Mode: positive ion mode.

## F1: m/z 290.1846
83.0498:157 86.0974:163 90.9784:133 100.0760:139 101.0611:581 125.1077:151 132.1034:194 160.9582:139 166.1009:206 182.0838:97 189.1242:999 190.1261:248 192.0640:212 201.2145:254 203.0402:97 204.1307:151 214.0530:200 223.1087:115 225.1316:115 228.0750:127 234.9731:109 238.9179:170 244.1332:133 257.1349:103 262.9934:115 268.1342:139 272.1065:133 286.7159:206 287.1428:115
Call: Low-mass fragments fit 125.1077 C7H13N2+, 100.0760 C5H10NO+, 83.0498 C5H7O+. No confident formula. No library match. RT 108 s.

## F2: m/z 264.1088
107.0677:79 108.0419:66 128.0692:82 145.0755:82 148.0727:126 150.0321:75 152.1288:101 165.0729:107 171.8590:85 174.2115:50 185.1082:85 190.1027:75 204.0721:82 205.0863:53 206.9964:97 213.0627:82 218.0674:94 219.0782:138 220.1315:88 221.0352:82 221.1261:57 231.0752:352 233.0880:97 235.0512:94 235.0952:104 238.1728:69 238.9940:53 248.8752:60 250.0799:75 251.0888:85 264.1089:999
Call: Losses from the precursor: C2H6O to 218.0674. Low-mass fragments fit 145.0755 C9H9N2+. No confident formula. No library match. RT 121 s.

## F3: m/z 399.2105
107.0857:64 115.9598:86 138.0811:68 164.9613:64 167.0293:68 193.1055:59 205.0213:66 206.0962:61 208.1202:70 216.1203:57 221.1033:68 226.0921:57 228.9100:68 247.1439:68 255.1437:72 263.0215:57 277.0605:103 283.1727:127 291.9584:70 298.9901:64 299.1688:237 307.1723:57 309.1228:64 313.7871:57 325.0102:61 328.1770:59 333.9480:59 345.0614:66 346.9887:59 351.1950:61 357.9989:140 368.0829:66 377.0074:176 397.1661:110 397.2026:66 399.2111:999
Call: Low-mass fragments fit 107.0857 C8H11+. No confident formula. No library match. RT 130 s.

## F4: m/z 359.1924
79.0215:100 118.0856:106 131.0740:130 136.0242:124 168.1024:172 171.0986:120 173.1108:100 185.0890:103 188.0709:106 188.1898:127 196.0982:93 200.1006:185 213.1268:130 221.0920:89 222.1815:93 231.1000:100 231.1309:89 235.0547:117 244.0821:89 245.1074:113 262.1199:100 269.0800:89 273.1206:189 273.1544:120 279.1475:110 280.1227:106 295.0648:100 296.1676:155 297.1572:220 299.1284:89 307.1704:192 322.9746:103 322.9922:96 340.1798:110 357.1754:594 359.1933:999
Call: Low-mass fragments fit 168.1024 C9H14NO2+, 118.0856 C5H12NO2+. No confident formula. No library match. RT 134 s.

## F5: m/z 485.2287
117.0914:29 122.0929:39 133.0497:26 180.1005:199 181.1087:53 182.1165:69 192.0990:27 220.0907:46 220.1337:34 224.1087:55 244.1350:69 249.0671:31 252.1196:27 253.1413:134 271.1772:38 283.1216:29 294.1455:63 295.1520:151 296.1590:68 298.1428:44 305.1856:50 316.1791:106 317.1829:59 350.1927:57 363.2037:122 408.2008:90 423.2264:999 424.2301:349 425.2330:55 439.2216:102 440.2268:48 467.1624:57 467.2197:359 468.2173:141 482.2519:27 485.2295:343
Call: Losses from the precursor: CH2O2 to 439.2216. Ranked ion formulas (unconfirmed): C27H37N2O2S2+, score 0.11. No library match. RT 161 s.

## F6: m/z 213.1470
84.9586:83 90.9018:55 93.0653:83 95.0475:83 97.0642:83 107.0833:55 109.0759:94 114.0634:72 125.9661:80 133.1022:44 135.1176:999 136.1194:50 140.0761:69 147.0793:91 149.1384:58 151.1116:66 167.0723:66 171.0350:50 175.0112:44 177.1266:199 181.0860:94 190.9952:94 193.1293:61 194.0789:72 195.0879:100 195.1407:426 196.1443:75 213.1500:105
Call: C12H21O3+; most likely C12H20O3 as [M+H]+. No structure assigned. A better scan would help confirm this. RT 162 s.
Possible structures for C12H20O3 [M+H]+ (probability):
  Dihydrojasmonic Acid, CCCCCC1C(=O)CCC1CC(=O)O: 0.23
  cucurbic acid, CCC=CCC1C(O)CCC1CC(=O)O: 0.06
  other: 0.71
Annotated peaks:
  m/z 213.1500 C12H21O3+ (precursor)
  m/z 177.1266 C12H17O+
  m/z 151.1116 C10H15O+
  m/z 147.0793 C10H11O+
  m/z 135.1176 C10H15+
  m/z 97.0642 C6H9O+

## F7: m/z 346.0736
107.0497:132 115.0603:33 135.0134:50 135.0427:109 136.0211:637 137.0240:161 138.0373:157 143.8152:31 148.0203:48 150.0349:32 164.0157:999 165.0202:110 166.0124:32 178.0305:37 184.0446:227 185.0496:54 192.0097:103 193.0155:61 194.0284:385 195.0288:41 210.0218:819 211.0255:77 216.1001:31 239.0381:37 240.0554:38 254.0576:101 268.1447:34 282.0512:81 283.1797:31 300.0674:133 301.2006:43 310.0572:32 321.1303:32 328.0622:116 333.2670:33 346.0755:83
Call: Tentatively O=C(O)CN1C(=O)C(O)C(c2ccc(O)cc2)Sc2ccccc21 (C17H15NO5S, [M+H]+). Class: Benzothiazepines. RT 221 s.
Possible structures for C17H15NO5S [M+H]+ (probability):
  O=C(O)CN1C(=O)C(O)C(c2ccc(O)cc2)Sc2ccccc21: 0.66
  other: 0.34
Annotated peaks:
  m/z 346.0755 C17H16NO5S+ (precursor)
  m/z 328.0622 C17H14NO4S+
  m/z 300.0674 C16H14NO3S+
  m/z 254.0576 C15H10O4+•
  m/z 210.0218 C9H8NO3S+
  m/z 193.0155 C6H9O5S+
  m/z 164.0157 C8H6NOS+
  m/z 148.0203 C8H6NS+
  m/z 138.0373 C7H8NS+
  m/z 136.0211 C7H6NS+
  m/z 135.0427 C8H7O2+
  m/z 107.0497 C7H7O+

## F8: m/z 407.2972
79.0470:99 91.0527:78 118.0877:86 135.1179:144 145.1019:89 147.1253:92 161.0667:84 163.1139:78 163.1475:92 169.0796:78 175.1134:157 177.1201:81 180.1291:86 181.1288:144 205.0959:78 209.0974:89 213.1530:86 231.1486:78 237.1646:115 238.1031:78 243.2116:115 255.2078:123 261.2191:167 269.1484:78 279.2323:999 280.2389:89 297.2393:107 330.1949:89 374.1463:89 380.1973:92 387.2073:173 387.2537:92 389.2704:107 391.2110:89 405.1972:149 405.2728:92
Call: Best ion formula, uncertain: C21H43O7+. A better scan would help confirm this. RT 253 s.
Annotated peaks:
  m/z 279.2323 C18H31O2+
  m/z 261.2191 C18H29O+
  m/z 243.2116 C18H27+
  m/z 163.1475 C12H19+

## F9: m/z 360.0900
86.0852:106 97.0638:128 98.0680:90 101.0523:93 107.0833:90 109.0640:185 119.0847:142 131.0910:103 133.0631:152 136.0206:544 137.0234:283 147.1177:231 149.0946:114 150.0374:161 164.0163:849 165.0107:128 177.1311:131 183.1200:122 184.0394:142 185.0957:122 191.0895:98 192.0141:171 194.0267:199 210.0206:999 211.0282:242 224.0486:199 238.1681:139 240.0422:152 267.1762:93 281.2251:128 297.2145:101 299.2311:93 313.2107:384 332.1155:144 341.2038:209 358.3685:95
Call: Low-mass fragments fit 119.0847 C9H11+. No confident formula. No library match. RT 259 s.

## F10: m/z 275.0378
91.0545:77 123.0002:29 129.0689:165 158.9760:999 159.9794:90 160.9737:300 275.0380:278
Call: Best ion formula, uncertain: C16H13Cl2+. RT 260 s.
Annotated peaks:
  m/z 275.0380 C16H13Cl2+ (precursor)
  m/z 158.9760 C7H5Cl2+
  m/z 129.0689 C10H9+
  m/z 91.0545 C7H7+

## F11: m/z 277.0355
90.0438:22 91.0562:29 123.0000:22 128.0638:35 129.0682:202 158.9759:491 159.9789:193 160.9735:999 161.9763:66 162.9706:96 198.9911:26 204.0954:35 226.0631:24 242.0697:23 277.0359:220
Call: Reads as inorganic or metal-containing ion. RT 268 s.

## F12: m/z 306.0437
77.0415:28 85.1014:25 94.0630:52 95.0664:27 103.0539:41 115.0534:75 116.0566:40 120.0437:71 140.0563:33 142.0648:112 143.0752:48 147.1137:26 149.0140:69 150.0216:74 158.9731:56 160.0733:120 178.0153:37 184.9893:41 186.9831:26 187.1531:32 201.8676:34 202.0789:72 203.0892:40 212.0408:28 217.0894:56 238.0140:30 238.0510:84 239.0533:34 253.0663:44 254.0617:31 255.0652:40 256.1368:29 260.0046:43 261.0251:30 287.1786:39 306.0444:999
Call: Best ion formula, uncertain: C16H14Cl2NO+. A better scan would help confirm this. RT 361 s.

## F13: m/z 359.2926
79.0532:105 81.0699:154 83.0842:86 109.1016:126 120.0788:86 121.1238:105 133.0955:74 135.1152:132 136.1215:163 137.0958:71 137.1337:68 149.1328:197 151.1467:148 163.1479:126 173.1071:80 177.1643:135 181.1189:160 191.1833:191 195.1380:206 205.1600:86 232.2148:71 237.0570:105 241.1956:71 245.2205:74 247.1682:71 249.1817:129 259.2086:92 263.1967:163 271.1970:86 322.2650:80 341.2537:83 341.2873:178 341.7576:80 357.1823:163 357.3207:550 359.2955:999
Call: Low-mass fragments fit 163.1479 C12H19+, 149.1328 C11H17+, 109.1016 C8H13+, 81.0699 C6H9+. No confident formula. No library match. RT 506 s.

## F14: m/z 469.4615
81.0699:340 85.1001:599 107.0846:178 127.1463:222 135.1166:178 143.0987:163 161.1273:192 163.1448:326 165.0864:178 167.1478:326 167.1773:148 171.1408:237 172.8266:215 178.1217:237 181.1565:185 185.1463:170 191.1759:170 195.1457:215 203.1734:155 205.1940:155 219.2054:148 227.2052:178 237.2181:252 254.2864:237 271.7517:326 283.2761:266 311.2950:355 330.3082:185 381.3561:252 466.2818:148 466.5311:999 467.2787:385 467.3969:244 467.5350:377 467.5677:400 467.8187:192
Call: Best ion formula, uncertain: C30H61O3+. Some main peaks are unassigned, so the spectrum may be mixed. RT 574 s.

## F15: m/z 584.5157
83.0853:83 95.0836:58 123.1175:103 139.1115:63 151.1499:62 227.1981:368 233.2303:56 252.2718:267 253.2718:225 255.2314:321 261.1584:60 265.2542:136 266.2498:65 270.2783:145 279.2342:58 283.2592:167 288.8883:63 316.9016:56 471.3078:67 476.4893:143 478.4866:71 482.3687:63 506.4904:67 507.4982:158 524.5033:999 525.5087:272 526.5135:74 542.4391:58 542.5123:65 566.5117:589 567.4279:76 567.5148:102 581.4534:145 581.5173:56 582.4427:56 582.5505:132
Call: Low-mass fragments fit 123.1175 C9H15+, 83.0853 C6H11+. No confident formula. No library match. RT 577 s.

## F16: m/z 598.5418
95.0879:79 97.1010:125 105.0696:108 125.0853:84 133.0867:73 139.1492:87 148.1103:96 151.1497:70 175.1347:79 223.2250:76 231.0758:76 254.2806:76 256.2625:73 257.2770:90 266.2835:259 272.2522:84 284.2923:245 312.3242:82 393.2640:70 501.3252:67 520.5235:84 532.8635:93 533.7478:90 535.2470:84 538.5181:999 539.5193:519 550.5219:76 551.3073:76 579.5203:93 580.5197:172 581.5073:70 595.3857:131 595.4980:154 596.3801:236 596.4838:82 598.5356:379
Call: Best ion formula, uncertain: C36H72NO5+. RT 608 s.
Annotated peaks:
  m/z 598.5356 C36H72NO5+ (precursor)
  m/z 538.5181 C34H68NO3+
  m/z 312.3242 C20H42NO+
  m/z 266.2835 C18H36N+
  m/z 256.2625 C16H34NO+
  m/z 105.0696 C8H9+
  m/z 97.1010 C7H13+

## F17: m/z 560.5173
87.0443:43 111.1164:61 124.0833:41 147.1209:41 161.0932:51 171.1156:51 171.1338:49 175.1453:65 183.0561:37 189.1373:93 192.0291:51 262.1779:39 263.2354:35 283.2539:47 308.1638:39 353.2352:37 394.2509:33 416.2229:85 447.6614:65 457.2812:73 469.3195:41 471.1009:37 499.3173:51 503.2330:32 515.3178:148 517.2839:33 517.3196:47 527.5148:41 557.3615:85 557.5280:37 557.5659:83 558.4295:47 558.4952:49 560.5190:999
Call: Low-mass fragments fit 111.1164 C8H15+, 87.0443 C4H7O2+. No confident formula. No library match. RT 626 s.

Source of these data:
Sample origin: Homo sapiens
Mass spectrometer: maXis
Study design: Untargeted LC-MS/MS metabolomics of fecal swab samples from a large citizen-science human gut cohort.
Clinical group: unhealthy (not otherwise specified)
Material: feces
Extract: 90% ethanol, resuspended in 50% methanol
Dataset: AmericanGut3K dataset
